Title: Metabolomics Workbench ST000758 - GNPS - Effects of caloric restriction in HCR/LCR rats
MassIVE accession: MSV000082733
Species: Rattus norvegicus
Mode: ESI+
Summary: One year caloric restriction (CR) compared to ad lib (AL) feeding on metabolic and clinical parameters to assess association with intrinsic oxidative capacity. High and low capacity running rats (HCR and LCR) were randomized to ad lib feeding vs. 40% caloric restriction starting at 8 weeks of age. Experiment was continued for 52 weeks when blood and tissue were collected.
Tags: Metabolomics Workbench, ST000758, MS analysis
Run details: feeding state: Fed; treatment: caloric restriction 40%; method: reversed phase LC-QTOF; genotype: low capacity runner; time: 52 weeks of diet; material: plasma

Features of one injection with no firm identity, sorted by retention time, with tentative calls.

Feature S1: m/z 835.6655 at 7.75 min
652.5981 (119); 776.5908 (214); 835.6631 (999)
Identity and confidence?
Probably SM 42:2;O2, C47H93N2O6P, as [M+Na]+. (p = 0.82).
Peaks:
- 776.5908 C44H84NNaO6P+
- 835.6631 C47H93N2NaO6P+ (precursor)

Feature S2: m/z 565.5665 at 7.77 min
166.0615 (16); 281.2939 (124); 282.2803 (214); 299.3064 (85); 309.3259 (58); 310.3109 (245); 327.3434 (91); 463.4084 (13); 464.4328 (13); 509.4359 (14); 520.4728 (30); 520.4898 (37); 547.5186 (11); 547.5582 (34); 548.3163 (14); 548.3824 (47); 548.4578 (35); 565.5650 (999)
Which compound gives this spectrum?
Best ion formula, uncertain: C36H73N2O2+. A better scan would help confirm this. (p = 0.71).
Chance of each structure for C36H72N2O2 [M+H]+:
- N-[2-(hexadecanoylamino)ethyl]octadecanamide, CCCCCCCCCCCCCCCCCC(=O)NCCNC(=O)CCCCCCCCCCCCCCC 0.25
- N-[4-(hexadecanoylamino)butyl]hexadecanamide, CCCCCCCCCCCCCCCC(=O)NCCCCNC(=O)CCCCCCCCCCCCCCC 0.09
- not listed 0.66
Peaks:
- 282.2803 C18H36NO+
- 299.3064 C18H39N2O+
- 309.3259 C20H41N2+
- 310.3109 C20H40NO+
- 547.5582 C36H71N2O+
- 565.5650 C36H73N2O2+ (precursor)

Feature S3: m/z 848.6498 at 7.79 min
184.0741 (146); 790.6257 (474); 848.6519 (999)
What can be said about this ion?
C50H91NO7P+; most likely C50H90NO7P as [M+H]+. No structure assigned. (p = 0.83).
Peaks:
- 184.0741 C5H15NO4P+
- 790.6257 C48H87O6P+•
- 848.6519 C50H91NO7P+ (precursor)

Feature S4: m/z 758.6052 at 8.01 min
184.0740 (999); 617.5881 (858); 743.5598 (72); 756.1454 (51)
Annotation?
Best ion formula, uncertain: C43H85NO7P+. Class: Glycerophospholipids. (p = 0.83).
Peaks:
- 184.0740 C5H15NO4P+
- 617.5881 C41H77O3+

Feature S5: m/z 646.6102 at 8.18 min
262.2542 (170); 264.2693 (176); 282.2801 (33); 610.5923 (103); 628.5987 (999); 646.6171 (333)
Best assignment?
The ion is C42H80NO3+.

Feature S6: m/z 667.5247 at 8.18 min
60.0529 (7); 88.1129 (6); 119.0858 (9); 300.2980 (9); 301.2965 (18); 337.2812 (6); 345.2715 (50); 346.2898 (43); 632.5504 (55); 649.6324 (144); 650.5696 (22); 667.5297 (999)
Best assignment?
The ion is C41H72NaO5+. Another ion of the same compound would help confirm this.

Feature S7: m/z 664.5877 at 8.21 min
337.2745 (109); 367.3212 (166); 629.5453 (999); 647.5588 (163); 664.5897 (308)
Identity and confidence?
The ion is C41H78NO5+. A better scan would help confirm this.

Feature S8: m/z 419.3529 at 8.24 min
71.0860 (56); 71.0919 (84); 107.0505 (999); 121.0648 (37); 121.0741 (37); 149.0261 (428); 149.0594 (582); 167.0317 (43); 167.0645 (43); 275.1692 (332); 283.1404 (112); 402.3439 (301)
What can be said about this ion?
By mass alone: 107.0505 C7H7O+, 71.0860 C5H11+.
